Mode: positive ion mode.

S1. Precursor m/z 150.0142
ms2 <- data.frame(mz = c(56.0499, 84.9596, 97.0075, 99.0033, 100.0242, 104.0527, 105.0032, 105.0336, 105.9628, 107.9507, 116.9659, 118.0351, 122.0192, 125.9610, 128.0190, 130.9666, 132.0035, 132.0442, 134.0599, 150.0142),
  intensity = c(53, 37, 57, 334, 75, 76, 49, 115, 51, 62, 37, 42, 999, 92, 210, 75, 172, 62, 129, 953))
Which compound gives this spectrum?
Precursor loses H2O to 132.0035, CO to 122.0192. Eluted at 1.2 min.

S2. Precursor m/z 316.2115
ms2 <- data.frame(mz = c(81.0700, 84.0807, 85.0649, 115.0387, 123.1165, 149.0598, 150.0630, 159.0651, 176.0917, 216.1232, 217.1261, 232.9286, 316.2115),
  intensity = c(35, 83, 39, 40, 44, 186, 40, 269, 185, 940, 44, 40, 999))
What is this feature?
Tentatively COC(=O)CCC(=O)OCCN1C(C)(C)CC(O)CC1(C)C (C16H29NO5, [M+H]+). Eluted at 1.3 min.
Peaks: m/z 316.2115 precursor; m/z 216.1232 C10H18NO4+; m/z 176.0917 C7H14NO4+; m/z 159.0651 C7H11O4+; m/z 149.0598 C9H9O2+; m/z 123.1165 C9H15+; m/z 115.0387 C5H7O3+; m/z 85.0649 C5H9O+; m/z 84.0807 C5H10N+
Candidates for C16H29NO5 [M+H]+, with the chance of each: COC(=O)CCC(=O)OCCN1C(C)(C)CC(O)CC1(C)C, p=0.64; C=C(CC(=O)OC)OOCCN1C(C)(C)CC(O)CC1(C)C, p=0.06; COC(=O)CCC(=O)OCCN1C(C)(C)CCC(O)C1(C)C, p=0.03; other, p=0.27

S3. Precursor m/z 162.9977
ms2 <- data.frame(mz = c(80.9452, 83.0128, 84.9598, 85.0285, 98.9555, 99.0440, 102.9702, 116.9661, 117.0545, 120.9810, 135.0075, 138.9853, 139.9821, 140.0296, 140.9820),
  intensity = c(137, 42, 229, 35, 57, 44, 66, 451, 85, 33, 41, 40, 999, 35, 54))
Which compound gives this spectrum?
Likely inorganic or metal-containing ion. A better scan would help confirm this. Eluted at 1.3 min.

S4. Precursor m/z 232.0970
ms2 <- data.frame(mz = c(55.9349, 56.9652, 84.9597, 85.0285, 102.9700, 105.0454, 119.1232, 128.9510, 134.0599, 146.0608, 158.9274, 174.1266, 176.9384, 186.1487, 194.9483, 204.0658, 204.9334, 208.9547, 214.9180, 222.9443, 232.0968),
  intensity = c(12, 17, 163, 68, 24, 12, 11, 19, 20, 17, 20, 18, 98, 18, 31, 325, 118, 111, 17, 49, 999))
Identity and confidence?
Precursor loses C2H4 to 204.0658. By mass alone: 85.0285 C4H5O2+. Eluted at 1.3 min.

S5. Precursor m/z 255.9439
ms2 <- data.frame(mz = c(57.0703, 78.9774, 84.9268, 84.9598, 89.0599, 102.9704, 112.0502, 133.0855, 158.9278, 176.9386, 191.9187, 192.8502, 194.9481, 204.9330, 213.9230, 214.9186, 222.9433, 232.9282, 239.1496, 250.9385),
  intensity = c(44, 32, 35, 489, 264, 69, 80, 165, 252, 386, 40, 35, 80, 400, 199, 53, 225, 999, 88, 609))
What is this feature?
Likely inorganic or metal-containing ion. Eluted at 1.3 min.

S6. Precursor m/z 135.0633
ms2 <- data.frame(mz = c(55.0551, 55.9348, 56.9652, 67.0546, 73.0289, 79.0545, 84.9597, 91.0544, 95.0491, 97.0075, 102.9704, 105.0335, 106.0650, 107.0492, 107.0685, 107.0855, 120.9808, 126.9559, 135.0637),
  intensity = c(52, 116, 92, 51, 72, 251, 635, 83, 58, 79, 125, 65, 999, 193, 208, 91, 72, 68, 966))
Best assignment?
Ion formula C8H8NO+; adduct and structure open. What was isolated is the M+1 isotope of that ion. Eluted at 1.3 min.

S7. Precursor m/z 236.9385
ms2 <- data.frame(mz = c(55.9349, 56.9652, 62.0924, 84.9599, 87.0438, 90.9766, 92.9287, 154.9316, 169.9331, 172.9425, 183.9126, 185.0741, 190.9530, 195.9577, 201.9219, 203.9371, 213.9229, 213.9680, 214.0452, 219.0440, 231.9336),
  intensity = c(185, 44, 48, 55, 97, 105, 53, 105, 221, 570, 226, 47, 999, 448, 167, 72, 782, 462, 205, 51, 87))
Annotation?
Likely inorganic or metal-containing ion. Eluted at 1.3 min.

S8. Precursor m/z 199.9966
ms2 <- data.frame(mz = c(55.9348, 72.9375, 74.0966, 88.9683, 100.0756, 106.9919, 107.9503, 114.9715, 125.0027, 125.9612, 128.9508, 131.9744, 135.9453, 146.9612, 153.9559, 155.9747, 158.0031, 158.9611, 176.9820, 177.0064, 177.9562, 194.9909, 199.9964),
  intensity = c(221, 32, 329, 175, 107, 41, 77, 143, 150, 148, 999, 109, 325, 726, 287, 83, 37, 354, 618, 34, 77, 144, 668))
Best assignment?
Likely inorganic or metal-containing ion. Eluted at 1.3 min.
